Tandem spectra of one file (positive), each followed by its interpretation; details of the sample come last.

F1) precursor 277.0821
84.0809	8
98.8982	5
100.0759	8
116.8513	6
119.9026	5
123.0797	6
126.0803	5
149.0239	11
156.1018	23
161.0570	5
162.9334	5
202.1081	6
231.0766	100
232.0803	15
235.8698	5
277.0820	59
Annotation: Precursor loses CH2O2 to 231.0766. Candidate ion formulas, none certain: C13H13N2O5+, score 0.78. If right, neutral C13H12N2O5, [M+H]+. Assuming C13H13N2O5+: fragments: 231.0766 C12H11N2O3+, 149.0239 C8H5O3+. RT = 47 s

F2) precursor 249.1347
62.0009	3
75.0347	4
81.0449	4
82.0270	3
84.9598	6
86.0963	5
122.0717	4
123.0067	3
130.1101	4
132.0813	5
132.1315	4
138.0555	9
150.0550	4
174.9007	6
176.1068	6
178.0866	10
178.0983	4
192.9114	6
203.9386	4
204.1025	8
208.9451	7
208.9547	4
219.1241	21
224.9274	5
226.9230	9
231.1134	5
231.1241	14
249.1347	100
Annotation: Tentative composition C12H17N4O2+. (p = 0.57). RT = 67 s.
Peaks: m/z 81.0449 C4H5N2+ | m/z 86.0963 C5H12N+ | m/z 122.0717 C6H8N3+ | m/z 123.0067 C4HN3O2+• | m/z 132.0813 C9H10N+ | m/z 138.0555 C7H8NO2+ | m/z 150.0550 C8H8NO2+ (C4H9N3 lost) | m/z 176.1068 C11H14NO+ (CH3N3O lost) | m/z 178.0866 C10H12NO2+ (C2H5N3 lost) | m/z 178.0983 C9H12N3O+ (C3H5NO lost) | m/z 219.1241 C11H15N4O+ (CH2O lost) | m/z 231.1241 C12H15N4O+ (H2O lost) | m/z 249.1347 precursor

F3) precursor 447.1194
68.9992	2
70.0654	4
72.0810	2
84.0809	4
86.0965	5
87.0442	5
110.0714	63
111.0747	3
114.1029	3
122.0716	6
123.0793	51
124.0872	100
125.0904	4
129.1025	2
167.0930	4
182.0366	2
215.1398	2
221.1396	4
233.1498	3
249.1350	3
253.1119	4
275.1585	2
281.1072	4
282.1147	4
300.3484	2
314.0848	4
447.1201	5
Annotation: Fragments with one fitting formula: 124.0872 C6H10N3+, 122.0716 C6H8N3+, 110.0714 C5H8N3+, 87.0442 C4H7O2+, 86.0965 C5H12N+. RT = 147 s

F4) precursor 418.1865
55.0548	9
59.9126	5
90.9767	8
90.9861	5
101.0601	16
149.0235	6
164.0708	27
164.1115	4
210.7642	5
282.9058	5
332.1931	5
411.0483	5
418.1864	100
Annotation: Candidate ion formulas, none certain: C22H28NO7+, score 0.65. Assuming C22H28NO7+: assigned ions: 164.0708 C9H10NO2+, 149.0235 C8H5O3+, 101.0601 C5H9O2+, 55.0548 C4H7+. RT = 96 s

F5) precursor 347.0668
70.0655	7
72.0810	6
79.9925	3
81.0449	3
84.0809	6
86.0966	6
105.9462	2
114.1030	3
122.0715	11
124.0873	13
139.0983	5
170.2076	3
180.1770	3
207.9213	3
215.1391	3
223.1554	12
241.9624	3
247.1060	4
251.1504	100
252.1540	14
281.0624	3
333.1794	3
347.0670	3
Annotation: Fragments with one fitting formula: 139.0983 C6H11N4+, 124.0873 C6H10N3+, 122.0715 C6H8N3+, 86.0966 C5H12N+, 84.0809 C5H10N+, 72.0810 C4H10N+, 70.0655 C4H8N+. RT = 123 s

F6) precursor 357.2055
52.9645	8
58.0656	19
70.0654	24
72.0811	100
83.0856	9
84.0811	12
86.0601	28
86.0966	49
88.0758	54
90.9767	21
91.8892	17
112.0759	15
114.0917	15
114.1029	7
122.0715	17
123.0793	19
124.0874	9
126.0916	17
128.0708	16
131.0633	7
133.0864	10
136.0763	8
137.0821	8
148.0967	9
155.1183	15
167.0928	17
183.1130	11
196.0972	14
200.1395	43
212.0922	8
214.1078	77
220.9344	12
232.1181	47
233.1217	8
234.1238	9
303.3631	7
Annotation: Fragments with one fitting formula: 167.0928 C7H11N4O+, 155.1183 C8H15N2O+, 148.0967 C6H14NO3+, 137.0821 C6H9N4+, 136.0763 C8H10NO+, 133.0864 C6H13O3+, 128.0708 C6H10NO2+, 126.0916 C7H12NO+, 124.0874 C6H10N3+, 122.0715 C6H8N3+, 114.1029 C5H12N3+, 114.0917 C6H12NO+, 112.0759 C6H10NO+, 88.0758 C4H10NO+, 86.0966 C5H12N+, 86.0601 C4H8NO+, 84.0811 C5H10N+, 83.0856 C6H11+, 72.0811 C4H10N+, 70.0654 C4H8N+, 58.0656 C3H8N+. RT = 148 s

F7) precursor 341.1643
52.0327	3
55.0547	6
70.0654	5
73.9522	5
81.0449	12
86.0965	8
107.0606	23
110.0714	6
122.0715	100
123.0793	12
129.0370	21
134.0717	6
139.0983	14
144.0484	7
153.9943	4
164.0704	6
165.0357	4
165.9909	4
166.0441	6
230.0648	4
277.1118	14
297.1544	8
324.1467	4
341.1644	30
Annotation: Tentative composition C15H25N4O3S+. (p = 0.60). RT = 115 s.
Peaks: m/z 55.0547 C4H7+ | m/z 70.0654 C4H8N+ | m/z 81.0449 C4H5N2+ | m/z 86.0965 C5H12N+ | m/z 107.0606 C6H7N2+ | m/z 110.0714 C5H8N3+ | m/z 122.0715 C6H8N3+ | m/z 123.0793 C6H9N3+• | m/z 129.0370 C6H9OS+ | m/z 134.0717 C7H8N3+ | m/z 139.0983 C6H11N4+ | m/z 144.0484 C6H10NOS+ | m/z 164.0704 C9H10NO2+ | m/z 166.0441 C7H8N3S+ | m/z 277.1118 C13H17N4OS+ (C2H8O2 lost) | m/z 341.1644 precursor
Chance of each structure for C15H24N4O3S [M+H]+: 0.34 CCCS(=O)C(CCO)=C(C)N(C=O)Cc1cnc(C)nc1N | 0.66 none of these

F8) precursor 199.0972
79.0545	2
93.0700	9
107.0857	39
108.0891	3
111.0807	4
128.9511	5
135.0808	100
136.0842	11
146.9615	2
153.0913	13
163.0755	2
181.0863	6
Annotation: Tentative composition C10H15O4+. This ion alone may not settle the call. (p = 0.60). RT = 82 s.
Peaks: m/z 93.0700 C7H9+ | m/z 107.0857 C8H11+ (C2H4O4 lost) | m/z 111.0807 C7H11O+ (C3H4O3 lost) | m/z 135.0808 C9H11O+ (CH2O2 + H2O lost) | m/z 153.0913 C9H13O2+ (CH2O2 lost) | m/z 181.0863 C10H13O3+ (H2O lost)

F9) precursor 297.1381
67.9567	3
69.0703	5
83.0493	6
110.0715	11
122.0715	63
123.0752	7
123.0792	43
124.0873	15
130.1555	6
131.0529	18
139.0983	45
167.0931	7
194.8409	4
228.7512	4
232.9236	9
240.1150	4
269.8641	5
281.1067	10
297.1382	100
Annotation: Candidate ion formulas, none certain: C13H21N4O2S+, score 0.72. If right, neutral C13H20N4O2S, [M+H]+. Assuming C13H21N4O2S+: assigned ions: 281.1067 C12H17N4O2S+, 167.0931 C7H11N4O+, 139.0983 C6H11N4+, 131.0529 C6H11OS+, 124.0873 C6H10N3+, 122.0715 C6H8N3+, 110.0715 C5H8N3+, 83.0493 C5H7O+, 69.0703 C5H9+. RT = 73 s

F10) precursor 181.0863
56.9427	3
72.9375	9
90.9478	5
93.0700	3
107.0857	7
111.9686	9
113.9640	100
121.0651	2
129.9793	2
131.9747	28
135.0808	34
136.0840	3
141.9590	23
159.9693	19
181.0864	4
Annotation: Tentative composition C10H13O3+. Some main peaks are unassigned, so the spectrum may be mixed. RT = 84 s

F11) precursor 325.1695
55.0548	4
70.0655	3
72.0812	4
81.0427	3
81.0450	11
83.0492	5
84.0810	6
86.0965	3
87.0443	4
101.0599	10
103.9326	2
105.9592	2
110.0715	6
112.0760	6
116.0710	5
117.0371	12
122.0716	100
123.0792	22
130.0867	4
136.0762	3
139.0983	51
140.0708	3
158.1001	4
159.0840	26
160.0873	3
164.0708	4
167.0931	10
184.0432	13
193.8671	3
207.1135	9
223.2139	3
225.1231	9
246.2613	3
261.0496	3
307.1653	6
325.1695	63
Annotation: Fragments with one fitting formula: 167.0931 C7H11N4O+, 139.0983 C6H11N4+, 122.0716 C6H8N3+, 112.0760 C6H10NO+, 110.0715 C5H8N3+, 101.0599 C5H9O2+, 84.0810 C5H10N+, 83.0492 C5H7O+, 81.0450 C4H5N2+. Candidate ion formulas, none certain: C15H25N4O2S+, score 0.34. RT = 131 s

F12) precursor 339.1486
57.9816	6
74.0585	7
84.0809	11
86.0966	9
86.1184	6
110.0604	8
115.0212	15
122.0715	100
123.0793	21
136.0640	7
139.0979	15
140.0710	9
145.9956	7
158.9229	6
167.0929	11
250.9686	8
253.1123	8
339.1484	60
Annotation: Candidate ion formulas, none certain: C15H23N4O3S+, score 0.61. If right, neutral C15H22N4O3S, [M+H]+. Assuming C15H23N4O3S+: fragments: 253.1123 C11H17N4OS+, 167.0929 C7H11N4O+, 140.0710 C7H10NO2+, 139.0979 C6H11N4+, 122.0715 C6H8N3+, 115.0212 C5H7OS+, 110.0604 C6H8NO+, 86.0966 C5H12N+, 84.0809 C5H10N+. RT = 55 s

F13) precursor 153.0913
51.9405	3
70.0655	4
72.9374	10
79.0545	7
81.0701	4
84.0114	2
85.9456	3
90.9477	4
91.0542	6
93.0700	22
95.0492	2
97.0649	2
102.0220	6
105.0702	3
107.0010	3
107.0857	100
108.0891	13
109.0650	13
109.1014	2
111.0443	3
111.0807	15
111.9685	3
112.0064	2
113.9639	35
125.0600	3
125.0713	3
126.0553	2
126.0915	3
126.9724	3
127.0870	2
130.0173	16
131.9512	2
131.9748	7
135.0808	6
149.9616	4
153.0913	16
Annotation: C9H13O2+; most likely C9H12O2 as [M+H]+. No structure assigned. (p = 0.75). RT = 82 s.
Peaks: m/z 79.0545 C6H7+ (C3H6O2 lost) | m/z 81.0701 C6H9+ (C3H4O2 lost) | m/z 91.0542 C7H7+ (C2H6O2 lost) | m/z 93.0700 C7H9+ (C2H4O2 lost) | m/z 107.0857 C8H11+ (CH2O2 lost) | m/z 109.0650 C7H9O+ (C2H4O lost) | m/z 111.0807 C7H11O+ (C2H2O lost) | m/z 135.0808 C9H11O+ (H2O lost) | m/z 153.0913 precursor

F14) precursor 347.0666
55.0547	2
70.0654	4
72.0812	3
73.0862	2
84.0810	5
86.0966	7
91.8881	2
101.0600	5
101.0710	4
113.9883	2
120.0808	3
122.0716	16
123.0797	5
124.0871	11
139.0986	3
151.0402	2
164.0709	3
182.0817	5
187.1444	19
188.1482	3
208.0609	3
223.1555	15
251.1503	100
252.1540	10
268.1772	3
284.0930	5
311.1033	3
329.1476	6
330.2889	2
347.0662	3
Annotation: Fragments with one fitting formula: 124.0871 C6H10N3+, 122.0716 C6H8N3+, 101.0600 C5H9O2+, 86.0966 C5H12N+. RT = 145 s

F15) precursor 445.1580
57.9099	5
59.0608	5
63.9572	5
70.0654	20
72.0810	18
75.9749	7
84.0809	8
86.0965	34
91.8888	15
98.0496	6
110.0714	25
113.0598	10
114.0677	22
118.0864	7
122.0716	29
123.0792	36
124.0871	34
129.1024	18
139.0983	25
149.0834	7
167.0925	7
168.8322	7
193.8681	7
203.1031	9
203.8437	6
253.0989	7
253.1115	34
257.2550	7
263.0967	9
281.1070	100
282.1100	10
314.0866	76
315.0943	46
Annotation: Fragments with one fitting formula: 167.0925 C7H11N4O+, 139.0983 C6H11N4+, 129.1024 C6H13N2O+, 124.0871 C6H10N3+, 122.0716 C6H8N3+, 118.0864 C5H12NO2+, 113.0598 C6H9O2+, 110.0714 C5H8N3+, 86.0965 C5H12N+, 84.0809 C5H10N+, 72.0810 C4H10N+, 70.0654 C4H8N+, 59.0608 C2H7N2+. Candidate ion formulas, none certain: C18H29N4O5S2+, score 0.15. RT = 140 s

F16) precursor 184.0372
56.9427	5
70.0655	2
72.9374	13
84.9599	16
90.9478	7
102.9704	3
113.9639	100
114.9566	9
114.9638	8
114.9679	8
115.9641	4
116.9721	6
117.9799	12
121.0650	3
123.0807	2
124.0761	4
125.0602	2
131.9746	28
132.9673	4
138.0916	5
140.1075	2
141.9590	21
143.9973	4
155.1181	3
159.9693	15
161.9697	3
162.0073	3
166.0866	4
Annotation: Likely inorganic or metal-containing ion. (p = 0.80). RT = 74 s
